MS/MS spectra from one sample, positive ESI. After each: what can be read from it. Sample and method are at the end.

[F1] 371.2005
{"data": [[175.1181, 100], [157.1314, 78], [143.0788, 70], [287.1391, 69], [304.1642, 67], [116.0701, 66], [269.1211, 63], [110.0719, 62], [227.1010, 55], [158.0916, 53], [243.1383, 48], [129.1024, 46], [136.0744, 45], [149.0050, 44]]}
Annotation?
Low-mass fragments fit 116.0701 C5H10NO2+. Observed at 61 s.

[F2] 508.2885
{"data": [[209.1025, 100], [322.1864, 43, "C15H24N5O3+ (loss of C8H14N2O3)"], [192.0763, 29, "C9H10N3O2+"], [181.1084, 24, "C8H13N4O+"], [166.0617, 15], [187.1065, 15, "C8H15N2O3+"], [210.1024, 13, "C13H12N3+"], [188.0697, 12, "C11H10NO2+"], [223.1525, 11], [323.1883, 10], [251.1523, 10, "C17H19N2+"], [300.1871, 10, "C9H26N5O6+"], [110.0724, 8], [109.0404, 7, "C5H5N2O+"]]}
Best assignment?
Ion C23H38N7O6+, likely [M+H]+ of C23H37N7O6; structure open. Class: Polypeptides. Confidence 0.78. Observed at 67 s.

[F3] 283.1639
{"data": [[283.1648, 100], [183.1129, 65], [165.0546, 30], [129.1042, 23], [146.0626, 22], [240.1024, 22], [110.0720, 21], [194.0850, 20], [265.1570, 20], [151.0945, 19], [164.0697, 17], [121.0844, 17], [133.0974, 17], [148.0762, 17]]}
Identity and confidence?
Low-mass fragments fit 121.0844 C5H13O3+. Observed at 69 s.

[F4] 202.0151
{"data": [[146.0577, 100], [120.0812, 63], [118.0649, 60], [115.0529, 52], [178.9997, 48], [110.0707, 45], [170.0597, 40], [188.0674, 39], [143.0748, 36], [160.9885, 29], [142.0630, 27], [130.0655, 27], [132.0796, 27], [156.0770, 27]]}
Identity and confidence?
Not annotated. Observed at 69 s.

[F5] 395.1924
{"data": [[120.0806, 100, "C8H10N+"], [237.1207, 24], [141.0652, 18, "C6H9N2O2+"], [221.1254, 15], [121.0836, 12], [199.0842, 11], [216.1221, 11, "C10H18NO4+ (loss of C8H9N3O2)"], [146.0935, 9], [136.0743, 8], [159.0786, 8], [144.0783, 7], [309.1807, 7, "C16H25N2O4+ (loss of C2H2N2O2)"], [182.1180, 7, "C10H16NO2+"], [198.1085, 6, "C5H16N3O5+ (loss of C13H11NO)"]]}
Best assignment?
Ion C18H27N4O6+, likely [M+H]+ of C18H26N4O6; structure open. Class: Polypeptides. This scan alone may not settle the call. Confidence 0.92. Observed at 71 s.
Ranked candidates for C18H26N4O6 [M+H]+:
  CC(NC(=O)C(Cc1ccccc1)NC(=O)C(NC(=O)CN)C(C)O)C(=O)O (in silico): 0.18
  something else: 0.82

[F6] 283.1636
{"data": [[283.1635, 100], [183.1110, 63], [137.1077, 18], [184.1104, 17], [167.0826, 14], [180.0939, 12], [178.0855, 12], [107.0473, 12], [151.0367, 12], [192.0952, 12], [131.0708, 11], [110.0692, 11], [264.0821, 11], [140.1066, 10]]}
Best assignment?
Low-mass fragments fit 137.1077 C8H13N2+. Candidate ion formulas, none certain: C14H23N2O4+ (score 0.41, explains 49%). Observed at 72 s.

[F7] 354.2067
{"data": [[136.0755, 100, "C8H10NO+"], [129.1005, 53], [239.1494, 24], [240.1342, 22], [119.0501, 17, "C8H7O+"], [110.0697, 16], [147.0429, 16, "C9H7O2+"], [256.1709, 13, "C17H22NO+ (loss of C5H6O2)"], [123.0453, 11], [210.1584, 11], [222.1221, 11], [311.2139, 9], [164.0697, 9, "C9H10NO2+ (loss of C13H18O)"], [354.2051, 9, "precursor"]]}
Identity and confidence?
Tentative composition C22H28NO3+. Confidence 0.82. Observed at 73 s.

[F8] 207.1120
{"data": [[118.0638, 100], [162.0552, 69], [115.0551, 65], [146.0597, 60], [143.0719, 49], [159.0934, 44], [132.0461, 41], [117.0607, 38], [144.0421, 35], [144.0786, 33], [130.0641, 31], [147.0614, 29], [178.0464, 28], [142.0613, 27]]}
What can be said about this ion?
Ion C11H15N2O2+, likely [M+H]+ of C11H14N2O2; structure open. Much of the strong signal is not assigned to this ion. Observed at 75 s.

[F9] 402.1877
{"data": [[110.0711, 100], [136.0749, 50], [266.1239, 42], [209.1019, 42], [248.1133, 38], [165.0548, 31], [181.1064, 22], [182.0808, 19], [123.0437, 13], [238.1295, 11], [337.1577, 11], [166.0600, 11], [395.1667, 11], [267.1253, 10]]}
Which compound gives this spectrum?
Candidate ion formulas, none certain: C17H28N3O8+ (score 0.11, explains 86%). Observed at 76 s.

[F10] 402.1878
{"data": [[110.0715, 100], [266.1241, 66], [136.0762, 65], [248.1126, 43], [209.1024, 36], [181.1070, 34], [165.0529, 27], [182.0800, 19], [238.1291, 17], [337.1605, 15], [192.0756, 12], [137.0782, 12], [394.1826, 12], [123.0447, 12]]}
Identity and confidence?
Low-mass fragments fit 136.0762 C8H10NO+, 123.0447 C7H7O2+. Observed at 77 s.

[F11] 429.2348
{"data": [[215.1378, 100, "C10H19N2O3+"], [216.1403, 16], [185.0905, 12, "C8H13N2O3+"], [187.1052, 11], [169.0966, 10, "C8H13N2O2+"], [169.1309, 10], [215.0976, 8, "C4H15N4O6+"], [110.0732, 7], [136.0732, 7], [213.0891, 7], [330.1614, 6], [208.1256, 6], [312.1460, 6], [295.1317, 6]]}
Identity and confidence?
Ion C19H33N4O7+, likely [M+H]+ of C19H32N4O7; structure open. Class: Polypeptides. Confidence 0.89. Observed at 79 s.
Ranked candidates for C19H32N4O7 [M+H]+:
  CC(C)C(N)C(=O)NC(CC(=O)O)C(=O)N1CCCC1C(=O)NC(C(=O)O)C(C)C (in silico): 0.14
  CC(C)C(NC(=O)C1CCCN1C(=O)C(NC(=O)C(N)CC(=O)O)C(C)C)C(=O)O (in silico): 0.03
  something else: 0.83

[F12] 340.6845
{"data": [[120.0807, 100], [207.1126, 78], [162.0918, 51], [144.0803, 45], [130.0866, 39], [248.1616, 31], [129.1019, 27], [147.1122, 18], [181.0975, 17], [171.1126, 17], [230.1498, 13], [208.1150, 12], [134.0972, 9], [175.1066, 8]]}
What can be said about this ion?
Low-mass fragments fit 134.0972 C9H12N+, 120.0807 C8H10N+. Observed at 81 s.

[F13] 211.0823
{"data": [[196.0588, 100], [211.0810, 98, "precursor"], [139.0371, 89], [154.0619, 74], [126.0659, 47, "C5H8N3O+ (loss of C3H3NO2)"], [151.0590, 21], [111.0409, 21], [138.0303, 20, "C5H4N3O2+ (loss of C3H7NO)"], [155.0658, 19], [121.0875, 18], [197.0655, 18, "C7H9N4O3+ (loss of CH2)"], [167.0931, 17, "C7H11N4O+ (loss of CO2)"], [137.0492, 16], [124.0476, 16]]}
Identity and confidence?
Tentatively 1,3,7-trimethyluric acid, Cn1c(=O)c2c(nc(O)n2C)n(C)c1=O (C8H10N4O3, [M+H]+). Class: Imidazopyrimidines. Confidence 0.58. Observed at 83 s.
Ranked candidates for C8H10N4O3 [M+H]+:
  1,3,7-trimethyluric acid, Cn1c(=O)c2c(nc(O)n2C)n(C)c1=O: 0.58
  1,3,9-trimethyluric acid, Cn1c(=O)c2[nH]c(=O)n(C)c2n(C)c1=O: 0.08
  something else: 0.34

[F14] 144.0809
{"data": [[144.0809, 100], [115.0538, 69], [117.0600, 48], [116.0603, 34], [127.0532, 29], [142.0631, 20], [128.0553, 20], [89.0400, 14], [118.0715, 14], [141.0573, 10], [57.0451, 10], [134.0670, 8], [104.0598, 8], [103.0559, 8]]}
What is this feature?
Composition C10H10N+; not identified further. This scan alone may not settle the call. Observed at 84 s.

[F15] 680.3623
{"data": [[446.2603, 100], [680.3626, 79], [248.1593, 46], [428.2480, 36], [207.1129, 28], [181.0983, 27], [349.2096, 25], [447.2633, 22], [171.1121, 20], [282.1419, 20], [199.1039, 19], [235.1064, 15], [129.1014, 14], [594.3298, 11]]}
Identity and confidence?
Not annotated. Observed at 86 s.

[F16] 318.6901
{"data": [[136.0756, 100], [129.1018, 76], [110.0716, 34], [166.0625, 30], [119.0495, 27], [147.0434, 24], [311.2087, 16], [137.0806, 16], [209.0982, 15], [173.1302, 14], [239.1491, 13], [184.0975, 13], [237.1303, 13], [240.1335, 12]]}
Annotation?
No annotation. Observed at 86 s.

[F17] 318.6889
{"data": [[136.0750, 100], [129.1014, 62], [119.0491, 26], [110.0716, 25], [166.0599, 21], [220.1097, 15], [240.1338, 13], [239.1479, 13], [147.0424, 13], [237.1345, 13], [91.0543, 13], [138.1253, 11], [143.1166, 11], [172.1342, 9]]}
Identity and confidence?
Low-mass fragments fit 91.0543 C7H7+. Observed at 88 s.

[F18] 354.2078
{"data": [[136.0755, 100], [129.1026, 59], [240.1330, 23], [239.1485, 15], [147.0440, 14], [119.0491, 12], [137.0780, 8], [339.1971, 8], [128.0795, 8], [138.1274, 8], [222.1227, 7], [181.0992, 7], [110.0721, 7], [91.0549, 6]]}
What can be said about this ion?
Low-mass fragments fit 138.1274 C9H16N+, 91.0549 C7H7+. Observed at 88 s.

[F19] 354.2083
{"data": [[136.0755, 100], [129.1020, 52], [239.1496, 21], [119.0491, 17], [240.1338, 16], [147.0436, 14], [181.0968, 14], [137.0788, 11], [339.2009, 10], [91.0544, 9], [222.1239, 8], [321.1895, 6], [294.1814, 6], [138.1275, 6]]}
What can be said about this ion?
Low-mass fragments fit 138.1275 C9H16N+, 91.0544 C7H7+. Observed at 98 s.

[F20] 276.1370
{"data": [[188.0701, 100, "C11H10NO2+ (loss of C3H8N2O)"], [146.0598, 85, "C9H8NO+ (loss of C5H10N2O2)"], [118.0666, 22], [144.0813, 19, "C10H10N+ (loss of C4H8N2O3)"], [170.0602, 19, "C11H8NO+ (loss of C3H10N2O2)"], [159.0922, 17, "C10H11N2+ (loss of C4H7NO3)"], [132.0789, 16], [156.0772, 15, "C6H10N3O2+ (loss of C8H8O)"], [189.0732, 14], [130.0647, 11, "C9H8N+ (loss of C5H10N2O3)"], [110.0710, 10, "C5H8N3+ (loss of C9H10O3)"], [184.0752, 10, "C12H10NO+ (loss of C2H8N2O2)"], [121.0871, 9], [168.0834, 8]]}
What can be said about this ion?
Tentatively Alanyl-tryptophan, CC(N)C(=O)NC(Cc1c[nH]c2ccccc12)C(=O)O or a related isomer (C14H17N3O3, [M+H]+). Class: Carboxylic acids and derivatives. Confidence 0.67. Observed at 106 s.
Ranked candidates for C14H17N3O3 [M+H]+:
  Alanyl-tryptophan, CC(N)C(=O)NC(Cc1c[nH]c2ccccc12)C(=O)O: 0.67
  something else: 0.33

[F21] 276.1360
{"data": [[188.0696, 100, "C11H10NO2+ (loss of C3H8N2O)"], [146.0595, 37, "C9H8NO+ (loss of C5H10N2O2)"], [132.0818, 23], [159.0912, 21, "C10H11N2+ (loss of C4H7NO3)"], [144.0791, 18, "C10H10N+ (loss of C4H8N2O3)"], [130.0630, 17], [118.0661, 14, "C8H8N+ (loss of C6H10N2O3)"], [110.0721, 13], [189.0732, 12], [170.0595, 11, "C11H8NO+ (loss of C3H10N2O2)"], [156.0792, 11, "C11H10N+ (loss of C3H8N2O3)"], [184.0745, 8, "C12H10NO+ (loss of C2H8N2O2)"], [168.0806, 6, "C12H10N+ (loss of C2H8N2O3)"], [117.0574, 6]]}
Which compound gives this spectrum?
Tentatively Alanyl-tryptophan, CC(N)C(=O)NC(Cc1c[nH]c2ccccc12)C(=O)O or a related isomer (C14H17N3O3, [M+H]+). Class: Carboxylic acids and derivatives. Confidence 0.68. Observed at 108 s.
Ranked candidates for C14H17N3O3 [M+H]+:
  Alanyl-tryptophan, CC(N)C(=O)NC(Cc1c[nH]c2ccccc12)C(=O)O: 0.68
  something else: 0.32

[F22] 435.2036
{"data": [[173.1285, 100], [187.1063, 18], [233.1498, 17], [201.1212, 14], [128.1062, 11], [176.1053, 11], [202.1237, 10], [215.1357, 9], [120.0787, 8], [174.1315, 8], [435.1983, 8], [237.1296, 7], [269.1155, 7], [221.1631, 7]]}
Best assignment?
No annotation. Observed at 109 s.

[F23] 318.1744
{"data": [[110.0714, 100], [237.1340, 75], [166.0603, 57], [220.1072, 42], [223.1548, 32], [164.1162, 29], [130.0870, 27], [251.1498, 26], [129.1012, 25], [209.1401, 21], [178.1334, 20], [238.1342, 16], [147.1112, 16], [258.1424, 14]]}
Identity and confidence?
Low-mass fragments fit 147.1112 C6H15N2O2+, 130.0870 C6H12NO2+. Observed at 110 s.

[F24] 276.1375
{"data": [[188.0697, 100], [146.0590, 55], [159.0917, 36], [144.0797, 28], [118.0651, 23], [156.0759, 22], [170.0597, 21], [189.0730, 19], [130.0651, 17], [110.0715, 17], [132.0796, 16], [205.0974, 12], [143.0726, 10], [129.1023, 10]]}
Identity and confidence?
Low-mass fragments fit 130.0651 C9H8N+, 118.0651 C8H8N+. Observed at 110 s.

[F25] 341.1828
{"data": [[120.0805, 100, "C8H10N+"], [207.1120, 95, "C11H15N2O2+ (loss of C4H10N2O3)"], [144.0800, 68, "C10H10N+ (loss of C5H15N3O5)"], [162.0900, 50, "C10H12NO+ (loss of C5H13N3O4)"], [130.0861, 44, "C6H12NO2+"], [181.0972, 32, "C9H13N2O2+ (loss of C6H12N2O3)"], [171.1126, 26, "C8H15N2O2+ (loss of C7H10N2O3)"], [248.1580, 24, "C10H22N3O4+ (loss of C5H3NO)"], [208.1125, 23], [175.1071, 19, "C7H15N2O3+ (loss of C8H10N2O2)"], [121.0836, 18], [199.1071, 18, "C9H15N2O3+ (loss of C6H10N2O2)"], [185.0894, 17], [129.1035, 14]]}
Identity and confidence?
Tentative composition C15H25N4O5+. This spectrum alone may not be enough to confirm it. Confidence 0.58. Observed at 112 s.
Ranked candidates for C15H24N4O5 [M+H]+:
  Pro-Gln-Pro, NC(=O)CCC(NC(=O)C1CCCN1)C(=O)N1CCCC1C(=O)O: 0.29
  something else: 0.71

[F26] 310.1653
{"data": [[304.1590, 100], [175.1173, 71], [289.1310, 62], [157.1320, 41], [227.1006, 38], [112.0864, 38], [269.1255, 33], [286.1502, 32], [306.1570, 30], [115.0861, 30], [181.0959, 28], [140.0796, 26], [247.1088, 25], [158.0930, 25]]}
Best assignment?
Low-mass fragments fit 115.0861 C5H11N2O+. Observed at 113 s.

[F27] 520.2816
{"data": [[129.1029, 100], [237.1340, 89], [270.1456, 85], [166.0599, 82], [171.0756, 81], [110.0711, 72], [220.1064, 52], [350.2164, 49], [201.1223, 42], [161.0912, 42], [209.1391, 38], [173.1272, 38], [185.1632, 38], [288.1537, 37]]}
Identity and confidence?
Low-mass fragments fit 161.0912 C6H13N2O3+, 129.1029 C6H13N2O+. Observed at 116 s.

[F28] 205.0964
{"data": [[162.0547, 100, "C9H8NO2+ (loss of C2H5N)"], [144.0439, 40, "C9H6NO+ (loss of C2H7NO)"], [146.0604, 32, "C9H8NO+ (loss of C2H5NO)"], [134.0604, 23, "C8H8NO+ (loss of C3H5NO)"], [116.0485, 22, "C8H6N+ (loss of C3H7NO2)"], [135.0792, 16, "C9H11O+ (loss of C2H2N2O)"], [148.0355, 16], [123.0774, 15], [118.0657, 12, "C8H8N+ (loss of C3H5NO2)"], [96.0811, 12, "C6H10N+ (loss of C5H3NO2)"], [147.0942, 10], [133.0554, 10], [119.0120, 10], [142.0625, 9]]}
Identity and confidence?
Ion C11H13N2O2+, likely [M+H]+ of C11H12N2O2; structure open. Confidence 0.83. Observed at 119 s.

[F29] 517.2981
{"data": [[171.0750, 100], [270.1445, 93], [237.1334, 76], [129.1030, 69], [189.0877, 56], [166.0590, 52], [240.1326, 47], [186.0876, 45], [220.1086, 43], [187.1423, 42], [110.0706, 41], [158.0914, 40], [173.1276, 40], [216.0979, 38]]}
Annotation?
Low-mass fragments fit 129.1030 C6H13N2O+. Observed at 120 s.

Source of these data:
The study covers: Homo sapiens, Rattus norvegicus
Mass spectrometer: maXis
Preparation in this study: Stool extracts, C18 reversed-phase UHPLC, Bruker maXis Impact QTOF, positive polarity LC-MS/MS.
Run details: material: stool; method: C18 RP-UHPLC, positive mode, Bruker maXis Impact
Study: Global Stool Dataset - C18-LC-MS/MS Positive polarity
Keywords: Stool
Repository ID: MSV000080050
